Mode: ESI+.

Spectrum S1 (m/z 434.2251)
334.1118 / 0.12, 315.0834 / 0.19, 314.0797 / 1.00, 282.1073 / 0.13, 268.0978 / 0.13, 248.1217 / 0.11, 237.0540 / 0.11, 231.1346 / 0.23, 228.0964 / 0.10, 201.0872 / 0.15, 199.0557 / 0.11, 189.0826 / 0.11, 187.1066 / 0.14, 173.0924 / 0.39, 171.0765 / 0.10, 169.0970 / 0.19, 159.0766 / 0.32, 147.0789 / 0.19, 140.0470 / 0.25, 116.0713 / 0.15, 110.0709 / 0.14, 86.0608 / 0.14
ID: Fragments with one fitting formula: 171.0765 C7H11N2O3+, 169.0970 C8H13N2O2+, 159.0766 C6H11N2O3+, 116.0713 C5H10NO2+, 110.0709 C5H8N3+. RT 28 s.

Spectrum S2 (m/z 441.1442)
349.0822 / 0.08 (C11H17N4O7S+ loss of C7H8), 267.0618 / 0.06 (C11H11N2O6+), 265.0778 / 0.08 (C7H13N4O7+), 260.0711 / 0.05, 248.0628 / 0.05, 243.0380 / 0.06, 237.0863 / 0.09 (C11H13N2O4+), 235.0768 / 0.05, 217.0582 / 0.11 (C8H11NO6+•), 201.0643 / 0.05, 200.0338 / 0.07, 171.0404 / 0.14 (C6H7N2O4+), 163.0867 / 0.07 (C9H11N2O+), 162.0524 / 0.15, 161.0468 / 0.11, 160.0429 / 1.00 (C6H10NO2S+), 143.0455 / 0.13 (C5H7N2O3+), 136.0743 / 0.05, 134.0578 / 0.05, 122.0610 / 0.05, 114.0370 / 0.26 (C5H8NS+), 107.0492 / 0.12 (C7H7O+)
ID: Tentative composition C18H25N4O7S+. Estimated probability 0.89. RT 89 s.
Ranked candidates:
  0.06 CC1(C)SC(C(NC(=O)C(N)c2ccc(O)cc2)C(=O)NCC(=O)O)NC1C(=O)O as [M+H]+ (in silico)
  0.05 CC1(C)SC2C(NC(=O)C(NCC(=O)O)c3ccc(O)cc3)C(=O)N2C1C(=O)O as [M+NH4]+ (in silico)
  0.03 CC1(C)SC2C(NC(=O)C(NC(=O)CO)c3ccc(O)cc3)C(=O)N2C1C(=O)O as [M+NH4]+ (in silico)
  0.86 none of these

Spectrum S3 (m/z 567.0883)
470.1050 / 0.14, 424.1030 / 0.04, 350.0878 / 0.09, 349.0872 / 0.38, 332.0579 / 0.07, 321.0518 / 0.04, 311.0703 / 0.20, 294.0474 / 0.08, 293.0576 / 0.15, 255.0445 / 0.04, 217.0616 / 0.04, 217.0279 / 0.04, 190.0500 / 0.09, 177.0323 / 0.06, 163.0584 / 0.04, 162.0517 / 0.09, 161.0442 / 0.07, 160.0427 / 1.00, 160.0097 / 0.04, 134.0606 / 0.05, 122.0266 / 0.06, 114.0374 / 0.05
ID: Candidate ion formulas, none certain: C27H23N2O8S2+ (score 0.12, explains 100%). RT 107 s.

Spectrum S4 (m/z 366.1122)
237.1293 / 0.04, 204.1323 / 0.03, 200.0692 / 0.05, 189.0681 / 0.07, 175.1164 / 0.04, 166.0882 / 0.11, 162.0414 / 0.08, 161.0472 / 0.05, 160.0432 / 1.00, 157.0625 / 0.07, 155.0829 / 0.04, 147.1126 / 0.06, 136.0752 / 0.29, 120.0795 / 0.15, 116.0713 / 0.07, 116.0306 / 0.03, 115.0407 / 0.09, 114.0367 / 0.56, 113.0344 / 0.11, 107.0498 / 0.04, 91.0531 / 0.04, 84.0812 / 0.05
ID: Fragments with one fitting formula: 147.1126 C6H15N2O2+, 113.0344 C4H5N2O2+. RT 146 s.

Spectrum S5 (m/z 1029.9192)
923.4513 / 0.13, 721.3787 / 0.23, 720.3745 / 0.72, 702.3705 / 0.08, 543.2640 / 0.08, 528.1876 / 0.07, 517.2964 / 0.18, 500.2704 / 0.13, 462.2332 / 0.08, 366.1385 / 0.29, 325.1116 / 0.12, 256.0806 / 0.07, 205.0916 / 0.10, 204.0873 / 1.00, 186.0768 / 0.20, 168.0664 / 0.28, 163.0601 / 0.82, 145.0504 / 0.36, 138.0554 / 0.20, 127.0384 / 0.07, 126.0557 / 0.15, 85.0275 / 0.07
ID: Fragments with one fitting formula: 163.0601 C6H11O5+, 138.0554 C7H8NO2+. RT 147 s.

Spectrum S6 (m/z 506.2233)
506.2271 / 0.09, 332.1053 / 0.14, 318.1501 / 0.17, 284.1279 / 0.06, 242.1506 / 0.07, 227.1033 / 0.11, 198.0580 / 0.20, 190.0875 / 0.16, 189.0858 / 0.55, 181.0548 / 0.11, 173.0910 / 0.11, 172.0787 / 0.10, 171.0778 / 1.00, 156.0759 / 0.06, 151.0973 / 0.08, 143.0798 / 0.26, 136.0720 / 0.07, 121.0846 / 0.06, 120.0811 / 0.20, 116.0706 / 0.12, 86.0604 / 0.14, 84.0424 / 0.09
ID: Fragments with one fitting formula: 120.0811 C8H10N+, 116.0706 C5H10NO2+, 86.0604 C4H8NO+. RT 148 s.

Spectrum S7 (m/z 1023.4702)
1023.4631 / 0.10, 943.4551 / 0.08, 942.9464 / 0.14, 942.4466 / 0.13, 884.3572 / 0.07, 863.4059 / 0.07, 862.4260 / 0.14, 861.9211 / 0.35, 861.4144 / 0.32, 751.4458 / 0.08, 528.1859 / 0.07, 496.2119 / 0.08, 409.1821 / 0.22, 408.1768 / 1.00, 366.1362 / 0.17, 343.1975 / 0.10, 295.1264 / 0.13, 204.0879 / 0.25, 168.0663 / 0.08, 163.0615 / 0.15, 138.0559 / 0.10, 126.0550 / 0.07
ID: Neutral losses: C6H10O5 to 861.4144. Fragments with one fitting formula: 126.0550 C6H8NO2+. RT 170 s.

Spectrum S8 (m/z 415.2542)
282.1819 / 0.21 (C14H24N3O3+), 217.1566 / 0.27 (C13H19N3+•), 202.1260 / 0.07, 201.1233 / 0.35 (C9H17N2O3+), 198.0562 / 0.10, 184.1164 / 0.10, 183.1129 / 0.46 (C9H15N2O2+), 173.1292 / 1.00 (C8H17N2O2+), 170.0812 / 0.11 (C8H12NO3+), 160.0416 / 0.07, 159.1126 / 0.07 (C7H15N2O2+), 157.1335 / 0.09 (C8H17N2O+), 152.0729 / 0.07, 136.0743 / 0.07, 129.1019 / 0.10 (C6H13N2O+), 128.1084 / 0.15, 128.0723 / 0.07, 118.0875 / 0.09, 116.0695 / 0.19, 101.0707 / 0.09 (C4H9N2O+), 86.0954 / 0.08 (C5H12N+), 72.0815 / 0.23 (C4H10N+)
ID: Ion C19H35N4O6+, likely [M+H]+ of C19H34N4O6; structure open. Estimated probability 0.90. RT 173 s.
Ranked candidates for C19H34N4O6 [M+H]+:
  0.09 CC(C)CC(N)C(=O)NC(CO)C(=O)NC(C(=O)N1CCCC1C(=O)O)C(C)C (in silico)
  0.05 CCC(C)C(N)C(=O)NC(CO)C(=O)NC(C(=O)N1CCCC1C(=O)O)C(C)C (in silico)
  0.86 none of these

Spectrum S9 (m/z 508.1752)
508.1751 / 0.31 (precursor), 348.1223 / 0.09, 347.1260 / 0.31, 346.1222 / 1.00 (C17H20N3O3S+), 313.1412 / 0.16, 294.1089 / 0.20 (C13H16N3O5+), 266.1115 / 0.12, 242.1492 / 0.08 (C11H20N3O3+), 237.0911 / 0.08, 182.0635 / 0.50 (C9H12NOS+), 173.0923 / 0.16 (C7H13N2O3+), 165.0650 / 0.32 (C8H9N2O2+), 160.0431 / 0.09 (C6H10NO2S+), 151.0993 / 0.27 (C9H13NO+•), 150.0930 / 0.15, 136.0764 / 0.19 (C8H10NO+), 129.1011 / 0.10, 120.0798 / 0.10 (C8H10N+), 116.0712 / 0.10 (C5H10NO2+), 110.0727 / 0.15, 86.0975 / 0.12, 70.0655 / 0.10 (C4H8N+)
ID: Tentative composition C23H30N3O8S+. Estimated probability 0.63. RT 181 s.
Ranked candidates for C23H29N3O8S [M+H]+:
  0.11 COc1cc2[nH]c(SCc3ncc(C)c(OC)c3C)nc2cc1OC1OC(CO)C(O)C(O)C1O (in silico)
  0.89 none of these

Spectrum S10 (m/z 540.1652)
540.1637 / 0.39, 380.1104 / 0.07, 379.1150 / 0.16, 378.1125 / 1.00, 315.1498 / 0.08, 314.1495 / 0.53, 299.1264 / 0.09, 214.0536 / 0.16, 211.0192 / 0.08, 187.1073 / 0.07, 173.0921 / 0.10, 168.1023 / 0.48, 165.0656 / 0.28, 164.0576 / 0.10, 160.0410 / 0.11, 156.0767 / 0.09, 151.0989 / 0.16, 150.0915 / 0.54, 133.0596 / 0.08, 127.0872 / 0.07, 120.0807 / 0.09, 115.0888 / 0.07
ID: Neutral losses: C6H10O5 to 378.1125. Fragments with one fitting formula: 173.0921 C7H13N2O3+, 168.1023 C9H14NO2+, 156.0767 C6H10N3O2+, 150.0915 C9H12NO+, 127.0872 C6H11N2O+, 120.0807 C8H10N+. RT 183 s.

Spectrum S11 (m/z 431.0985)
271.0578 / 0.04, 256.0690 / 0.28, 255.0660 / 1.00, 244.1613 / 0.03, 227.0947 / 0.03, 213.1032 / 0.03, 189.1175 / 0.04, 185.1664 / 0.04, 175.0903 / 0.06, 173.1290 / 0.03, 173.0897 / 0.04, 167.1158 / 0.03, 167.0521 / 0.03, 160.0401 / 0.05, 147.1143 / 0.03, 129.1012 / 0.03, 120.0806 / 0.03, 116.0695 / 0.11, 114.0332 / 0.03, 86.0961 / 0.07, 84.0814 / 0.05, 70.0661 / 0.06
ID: Neutral losses: C6H8O6 to 255.0660. Fragments with one fitting formula: 86.0961 C5H12N+. RT 191 s.

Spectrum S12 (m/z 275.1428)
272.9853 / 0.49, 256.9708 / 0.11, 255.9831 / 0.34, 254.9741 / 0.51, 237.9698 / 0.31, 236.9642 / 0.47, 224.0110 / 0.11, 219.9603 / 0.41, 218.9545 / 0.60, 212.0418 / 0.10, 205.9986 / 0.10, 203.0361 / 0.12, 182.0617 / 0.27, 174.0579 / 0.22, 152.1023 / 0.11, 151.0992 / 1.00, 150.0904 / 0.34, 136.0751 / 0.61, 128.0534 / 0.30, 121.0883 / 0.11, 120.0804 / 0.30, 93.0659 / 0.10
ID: No annotation. RT 193 s.

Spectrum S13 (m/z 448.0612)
369.1081 / 0.15, 368.1048 / 0.47 (C17H19N3NaO3S+ loss of SO3), 350.1722 / 0.09, 271.0624 / 0.05 (C12H15O5S+), 220.0103 / 0.08 (C7H10NO3S2+), 219.0156 / 0.17, 218.0119 / 1.00 (C7H8NO5S+), 217.0063 / 0.06, 207.1103 / 0.05, 202.9892 / 0.19 (C7H4N2NaO2S+), 187.1089 / 0.10 (C11H16NaO+), 173.0930 / 0.07 (C10H14NaO+), 160.0426 / 0.05 (C6H10NO2S+), 158.0888 / 0.06, 130.0862 / 0.07 (C6H12NO2+), 129.1037 / 0.06, 128.0714 / 0.05 (C6H10NO2+), 120.0801 / 0.08 (C8H10N+), 116.0715 / 0.13, 110.0714 / 0.11 (C5H8N3+), 86.0980 / 0.08, 70.0655 / 0.12 (C4H8N+)
ID: Ion C17H19N3NaO6S2+, likely [M+Na]+ of C17H19N3O6S2; structure open. Estimated probability 0.90. RT 194 s.

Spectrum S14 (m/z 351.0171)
293.1456 / 0.17, 275.1378 / 0.19, 272.0611 / 0.24, 271.0589 / 1.00 (C15H11O5+ loss of SO3), 248.1378 / 0.06, 243.0668 / 0.06, 216.0345 / 0.07, 215.0692 / 0.08 (C13H11O3+), 204.1408 / 0.06, 186.1281 / 0.08, 182.0634 / 0.08, 178.0891 / 0.06, 146.0941 / 0.07, 136.0752 / 0.09, 130.0876 / 0.08, 122.0681 / 0.06, 120.0806 / 0.08, 116.0687 / 0.10, 110.0685 / 0.06, 107.0478 / 0.06, 86.0959 / 0.05, 84.0808 / 0.08
ID: Tentative composition C15H11O8S+. Estimated probability 0.76. RT 196 s.

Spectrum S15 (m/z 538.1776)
389.1273 / 0.13 (C18H21N4O4S+), 362.1196 / 0.11, 349.0865 / 0.15, 334.1083 / 0.15, 333.1127 / 0.15, 332.1089 / 0.86, 278.1384 / 0.15 (C15H20NO4+), 191.0824 / 0.14, 189.0689 / 0.18, 183.0586 / 0.39 (C8H11N2OS+), 175.0603 / 0.13, 174.0585 / 1.00 (C7H12NO2S+), 173.0914 / 0.23 (C7H13N2O3+), 160.0438 / 0.34, 159.0586 / 0.56 (C6H11N2OS+), 139.0866 / 0.11 (C7H11N2O+), 128.0526 / 0.33 (C6H10NS+), 122.0599 / 0.17 (C7H8NO+), 116.0696 / 0.11 (C5H10NO2+), 115.0857 / 0.09 (C5H11N2O+), 114.0372 / 0.10 (C5H8NS+), 86.0961 / 0.11 (C5H12N+)
ID: Ion C23H32N5O6S2+, likely [M+H]+ of C23H31N5O6S2; structure open. Estimated probability 0.90. RT 207 s.
Ranked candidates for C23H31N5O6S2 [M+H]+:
  0.23 CC1(C)SC(CNC(=O)C2N3C(=O)C(NC(=O)C(N)c4ccc(O)cc4)C3SC2(C)C)NC1C(=O)O (in silico)
  0.77 none of these

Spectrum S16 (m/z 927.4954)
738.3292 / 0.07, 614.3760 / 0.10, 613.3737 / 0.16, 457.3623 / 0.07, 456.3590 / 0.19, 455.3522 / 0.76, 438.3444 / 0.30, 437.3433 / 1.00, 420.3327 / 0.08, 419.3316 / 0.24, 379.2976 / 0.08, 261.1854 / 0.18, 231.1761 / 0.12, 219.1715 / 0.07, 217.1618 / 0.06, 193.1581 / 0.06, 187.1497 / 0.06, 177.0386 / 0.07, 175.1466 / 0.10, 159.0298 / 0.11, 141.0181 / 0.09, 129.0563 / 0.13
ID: Ion C47H75O18+, likely [M+H]+ of C47H74O18; structure open. RT 295 s.

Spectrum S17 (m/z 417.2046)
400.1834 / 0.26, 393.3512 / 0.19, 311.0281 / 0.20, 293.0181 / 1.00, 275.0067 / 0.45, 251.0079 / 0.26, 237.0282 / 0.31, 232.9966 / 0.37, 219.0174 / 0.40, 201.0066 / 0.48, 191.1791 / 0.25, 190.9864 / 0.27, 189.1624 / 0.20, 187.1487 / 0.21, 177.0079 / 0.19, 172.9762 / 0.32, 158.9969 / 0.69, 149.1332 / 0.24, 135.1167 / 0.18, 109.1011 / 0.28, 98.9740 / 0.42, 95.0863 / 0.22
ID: Fragments with one fitting formula: 135.1167 C10H15+, 109.1011 C8H13+. RT 305 s.

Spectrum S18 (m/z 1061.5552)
1019.4597 / 0.05, 1013.4366 / 0.06, 997.4579 / 0.08, 689.3364 / 0.09 (C33H53O15+), 599.4155 / 0.12 (C33H59O9+), 581.3801 / 0.10, 511.3790 / 0.07 (C33H51O4+), 441.3731 / 0.07 (C30H49O2+), 425.3654 / 0.07, 424.3671 / 0.40, 423.3626 / 1.00 (C30H47O+), 406.3570 / 0.08, 405.3532 / 0.22 (C30H45+), 365.3193 / 0.14 (C27H41+), 339.0946 / 0.07, 321.0823 / 0.07 (C12H17O10+), 203.1774 / 0.07, 189.1642 / 0.13 (C14H21+), 177.1639 / 0.07 (C13H21+), 163.0592 / 0.27 (C6H11O5+), 145.0496 / 0.06 (C6H9O4+), 141.0177 / 0.16 (C6H5O4+)
ID: Ion C52H85O22+, likely [M+H]+ of C52H84O22; structure open. Estimated probability 0.82. RT 318 s.

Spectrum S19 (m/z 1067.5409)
1067.5425 / 1.00 (precursor), 622.0262 / 0.03, 507.1277 / 0.19 (C27H23O10+), 423.3630 / 0.06 (C30H47O+), 159.0257 / 0.03
ID: Tentative composition C54H83O21+. Another ion of the same compound would help confirm this. Estimated probability 0.81. RT 322 s.

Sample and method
Source: Acinonyx jubatus
Instrument: maXis
This injection: health: healthy; treatment: Special Beef diet; material: feces
Data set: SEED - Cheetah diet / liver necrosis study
